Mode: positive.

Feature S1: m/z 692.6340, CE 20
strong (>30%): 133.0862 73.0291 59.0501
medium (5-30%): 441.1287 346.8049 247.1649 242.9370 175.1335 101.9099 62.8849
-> Best ion formula, uncertain: C47H82NO2+. A better scan would help confirm this. Elutes at 1255 s.

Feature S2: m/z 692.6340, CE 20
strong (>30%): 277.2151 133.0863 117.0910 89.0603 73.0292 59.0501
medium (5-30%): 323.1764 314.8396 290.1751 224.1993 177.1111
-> Best ion formula, uncertain: C47H82NO2+. Confidence 0.74. Elutes at 1253 s.
Peak formulas, by exact mass: 59.0501 C3H7O+; 73.0292 C3H5O2+; 117.0910 C6H13O2+; 224.1993 C14H26NO+; 277.2151 C18H29O2+

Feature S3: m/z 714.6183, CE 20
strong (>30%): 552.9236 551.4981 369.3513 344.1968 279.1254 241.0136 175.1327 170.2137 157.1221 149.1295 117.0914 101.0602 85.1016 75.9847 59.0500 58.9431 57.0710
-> Best ion formula, uncertain: C49H80NO2+. A better scan would help confirm this. Confidence 0.77. Elutes at 1258 s.
Peak formulas, by exact mass: 57.0710 C4H9+; 59.0500 C3H7O+; 85.1016 C6H13+; 101.0602 C5H9O2+; 117.0914 C6H13O2+; 157.1221 C9H17O2+; 369.3513 C27H45+

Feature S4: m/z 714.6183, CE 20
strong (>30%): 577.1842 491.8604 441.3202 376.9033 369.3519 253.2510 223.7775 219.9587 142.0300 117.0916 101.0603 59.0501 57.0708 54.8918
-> Best ion formula, uncertain: C49H80NO2+. A better scan would help confirm this. Confidence 0.70. Elutes at 1256 s.
Peak formulas, by exact mass: 57.0708 C4H9+; 59.0501 C3H7O+; 101.0603 C5H9O2+; 117.0916 C6H13O2+; 253.2510 C17H33O+; 369.3519 C27H45+

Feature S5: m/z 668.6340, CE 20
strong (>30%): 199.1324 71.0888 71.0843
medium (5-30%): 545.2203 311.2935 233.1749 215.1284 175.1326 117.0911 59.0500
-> Best ion formula, uncertain: C45H82NO2+. Confidence 0.54. Elutes at 1258 s.
Peak formulas, by exact mass: 59.0500 C3H7O+; 71.0843 C5H11+; 117.0911 C6H13O2+; 311.2935 C20H39O2+

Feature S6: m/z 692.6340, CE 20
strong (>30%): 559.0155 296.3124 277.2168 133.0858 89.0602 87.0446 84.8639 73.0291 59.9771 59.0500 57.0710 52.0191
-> Best ion formula, uncertain: C47H82NO2+. A better scan would help confirm this. Confidence 0.84. Elutes at 1257 s.
Peak formulas, by exact mass: 57.0710 C4H9+; 59.0500 C3H7O+; 73.0291 C3H5O2+; 87.0446 C4H7O2+; 277.2168 C18H29O2+

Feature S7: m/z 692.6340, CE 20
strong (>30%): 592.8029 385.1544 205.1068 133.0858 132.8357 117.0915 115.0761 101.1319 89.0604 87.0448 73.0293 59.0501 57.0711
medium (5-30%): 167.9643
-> Best ion formula, uncertain: C47H82NO2+. Confidence 0.74. Elutes at 1259 s.
Peak formulas, by exact mass: 57.0711 C4H9+; 59.0501 C3H7O+; 73.0293 C3H5O2+; 87.0448 C4H7O2+; 101.1319 C7H17+; 115.0761 C6H11O2+; 117.0915 C6H13O2+

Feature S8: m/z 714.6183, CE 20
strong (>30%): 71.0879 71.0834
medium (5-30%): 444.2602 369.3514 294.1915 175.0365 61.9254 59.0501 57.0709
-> Best ion formula, uncertain: C49H80NO2+. A better scan would help confirm this. Much of the strong signal is not assigned to this ion. Elutes at 1254 s.

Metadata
Organism or sample type: Homo sapiens
Acquired on: Thermo Q Exactive Plus Orbitrap
Sample: clinical group: obese; material: adipose tissue; depot location: Visceral
Title: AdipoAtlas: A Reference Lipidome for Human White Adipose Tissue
